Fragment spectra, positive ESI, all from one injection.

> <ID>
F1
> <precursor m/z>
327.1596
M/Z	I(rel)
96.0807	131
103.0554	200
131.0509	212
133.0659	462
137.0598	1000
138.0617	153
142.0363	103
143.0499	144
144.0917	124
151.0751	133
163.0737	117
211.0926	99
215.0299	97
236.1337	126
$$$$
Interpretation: Ion formula C20H23O4+; adduct and structure open. tR 185 s.

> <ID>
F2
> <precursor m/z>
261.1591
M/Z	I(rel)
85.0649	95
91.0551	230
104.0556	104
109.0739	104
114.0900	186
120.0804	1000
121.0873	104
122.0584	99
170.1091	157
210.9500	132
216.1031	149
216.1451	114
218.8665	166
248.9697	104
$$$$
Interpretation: Tentative composition C15H21N2O2+. Confidence 0.53. tR 196 s.
Peak assignments: 216.1031 C13H14NO2+ (C2H7N lost); 170.1091 C13H14+•; 121.0873 C8H11N+•; 120.0804 C8H10N+ (C7H11NO2 lost); 114.0900 C6H12NO+ (C9H9NO lost); 91.0551 C7H7+ (C8H14N2O2 lost); 85.0649 C5H9O+ (C10H12N2O lost)

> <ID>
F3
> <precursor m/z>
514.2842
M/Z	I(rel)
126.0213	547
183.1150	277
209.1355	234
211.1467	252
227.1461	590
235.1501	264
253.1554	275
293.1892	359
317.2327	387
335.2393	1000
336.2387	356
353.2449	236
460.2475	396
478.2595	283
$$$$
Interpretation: Likely formula C26H43NO7S ([M+H]+, ion C26H44NO7S+). Confidence 0.88. tR 213 s.
Peak assignments: 478.2595 C26H40NO5S+ (2 H2O lost); 353.2449 C24H33O2+ (C2H11NO5S lost); 336.2387 C16H34NO6+ (C10H10OS lost); 335.2393 C21H35OS+ (C5H9NO6 lost); 317.2327 C17H33O5+ (C9H11NO2S lost); 235.1501 C15H23S+; 227.1461 C13H23OS+; 211.1467 C16H19+; 209.1355 C13H21S+; 126.0213 C2H8NO3S+
Chance of each structure for C26H43NO7S [M+H]+: 7-oxo-taurodeoxycholate, CC(CCC(=O)NCCS(=O)(=O)O)C1CCC2C3C(=O)CC4CC(O)CCC4(C)C3CC(O)C12C: 0.24; CC(CCC(=O)NCCS(=O)(=O)O)C1CCC23C4C(CC(O)C12C)C1(C)CCC(O)CC1CC43O: 0.07; CC(CCC(=O)NCCS(=O)(=O)O)C1CCC2C3C(=O)C(O)C4CC(O)CCC4(C)C3CCC12C (in silico): 0.03; something else: 0.66

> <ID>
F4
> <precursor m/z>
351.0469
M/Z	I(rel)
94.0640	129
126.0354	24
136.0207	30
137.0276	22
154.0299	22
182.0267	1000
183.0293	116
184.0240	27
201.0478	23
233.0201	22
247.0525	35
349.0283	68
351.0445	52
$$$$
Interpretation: Likely formula C15H14N2O4S2 ([M+H]+, ion C15H15N2O4S2+). Confidence 0.85. tR 229 s.
Peak assignments: 351.0445 precursor; 182.0267 C8H8NO2S+ (C7H7NO2S lost); 94.0640 C6H8N+

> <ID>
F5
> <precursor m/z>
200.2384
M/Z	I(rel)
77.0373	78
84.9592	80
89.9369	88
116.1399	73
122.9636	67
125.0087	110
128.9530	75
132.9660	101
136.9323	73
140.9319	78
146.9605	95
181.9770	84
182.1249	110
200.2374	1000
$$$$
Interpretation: Tentative composition C13H30N+. A better scan would help confirm this. tR 229 s.

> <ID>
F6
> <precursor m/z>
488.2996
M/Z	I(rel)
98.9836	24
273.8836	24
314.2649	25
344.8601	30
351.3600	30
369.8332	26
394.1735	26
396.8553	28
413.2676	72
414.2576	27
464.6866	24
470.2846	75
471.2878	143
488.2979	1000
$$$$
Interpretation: Tentative composition C26H43NNaO6+. tR 254 s.

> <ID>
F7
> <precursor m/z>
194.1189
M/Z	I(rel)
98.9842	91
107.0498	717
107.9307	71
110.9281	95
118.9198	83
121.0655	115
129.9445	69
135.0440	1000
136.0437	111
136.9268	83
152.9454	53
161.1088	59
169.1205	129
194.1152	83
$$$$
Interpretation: Ion formula C11H16NO2+; adduct and structure open. A better scan would help confirm this. Confidence 0.95. tR 260 s.
Peak assignments: 194.1152 precursor; 135.0440 C8H7O2+ (C3H9N lost); 121.0655 C8H9O+ (C3H7NO lost); 107.0498 C7H7O+ (C4H9NO lost)
Chance of each structure: (4-carboxyphenyl)methyl-trimethylazanium, C[N+](C)(C)Cc1ccc(C(=O)O)cc1 as [M]+: 0.11; 2-phenyl-2-(trimethylazaniumyl)acetate, C[N+](C)(C)C(C(=O)[O-])c1ccccc1 as [M+H]+: 0.03; C[N+](C)(C)CC(=O)c1ccc(O)cc1 as [M]+ (in silico): 0.03; something else: 0.83

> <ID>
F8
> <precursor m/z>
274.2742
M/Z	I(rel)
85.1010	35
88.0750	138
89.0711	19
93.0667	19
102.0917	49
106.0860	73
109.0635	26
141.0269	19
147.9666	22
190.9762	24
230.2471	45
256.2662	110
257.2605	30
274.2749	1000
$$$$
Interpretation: Tentatively Lauryldiethanolamine, CCCCCCCCCCCCN(CCO)CCO or a related isomer (C16H35NO2, [M+H]+). tR 262 s.

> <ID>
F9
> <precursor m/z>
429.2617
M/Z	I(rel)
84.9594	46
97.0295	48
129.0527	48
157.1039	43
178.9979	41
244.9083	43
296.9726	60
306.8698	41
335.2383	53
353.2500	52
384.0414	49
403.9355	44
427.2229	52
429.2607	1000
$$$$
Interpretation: Ion formula C24H38NaO5+; adduct and structure open. A better scan would help confirm this. tR 263 s.

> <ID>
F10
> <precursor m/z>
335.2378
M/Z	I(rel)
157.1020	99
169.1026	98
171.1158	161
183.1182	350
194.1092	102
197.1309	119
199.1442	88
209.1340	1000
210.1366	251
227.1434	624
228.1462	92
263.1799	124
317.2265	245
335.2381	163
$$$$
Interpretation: Ion formula C24H31O+; adduct and structure open. Possibly formed in the source. tR 268 s.

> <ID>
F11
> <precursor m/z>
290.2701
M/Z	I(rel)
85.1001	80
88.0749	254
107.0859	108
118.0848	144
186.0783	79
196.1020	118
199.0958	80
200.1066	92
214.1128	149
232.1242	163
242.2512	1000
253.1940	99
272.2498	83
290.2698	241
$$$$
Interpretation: Tentative composition C16H36NO3+. A better scan would help confirm this. Some main peaks are unassigned, so the spectrum may be mixed. tR 268 s.

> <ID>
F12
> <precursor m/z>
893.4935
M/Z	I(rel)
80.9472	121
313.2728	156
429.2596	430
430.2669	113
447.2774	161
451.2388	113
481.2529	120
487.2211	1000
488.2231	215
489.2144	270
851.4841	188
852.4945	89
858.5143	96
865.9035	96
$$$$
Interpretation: Losses from the precursor: C2H2O to 851.4841. tR 270 s.

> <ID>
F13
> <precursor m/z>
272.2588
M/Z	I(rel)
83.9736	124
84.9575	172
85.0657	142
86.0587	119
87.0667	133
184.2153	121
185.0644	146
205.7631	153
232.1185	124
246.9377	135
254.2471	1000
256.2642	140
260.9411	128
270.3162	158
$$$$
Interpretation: Ion formula C16H34NO2+; adduct and structure open. Some main peaks are unassigned, so the spectrum may be mixed. tR 273 s.

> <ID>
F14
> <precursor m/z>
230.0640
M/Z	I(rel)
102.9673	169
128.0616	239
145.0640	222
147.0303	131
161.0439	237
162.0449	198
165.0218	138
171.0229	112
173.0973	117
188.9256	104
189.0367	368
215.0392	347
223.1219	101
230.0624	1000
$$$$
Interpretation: Tentative composition C13H12NOS+. tR 281 s.

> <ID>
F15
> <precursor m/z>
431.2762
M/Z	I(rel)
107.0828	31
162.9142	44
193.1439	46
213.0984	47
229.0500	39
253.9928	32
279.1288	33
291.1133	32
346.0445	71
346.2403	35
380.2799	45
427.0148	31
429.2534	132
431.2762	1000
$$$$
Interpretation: Ion formula C24H40NaO5+; adduct and structure open. A better scan would help confirm this. tR 290 s.

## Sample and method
Source: Bacteroides caccae
Mass spectrometer: maXis
Sample metadata: medium: fecal culture medium with bile salts; method: polar C18 reverse phase, positive ESI, maXis Q-ToF; time: 72 h anaerobic incubation; extract: methanol; strain: Bacteroides caccae CL03T12C61; material: bacterial culture
Study: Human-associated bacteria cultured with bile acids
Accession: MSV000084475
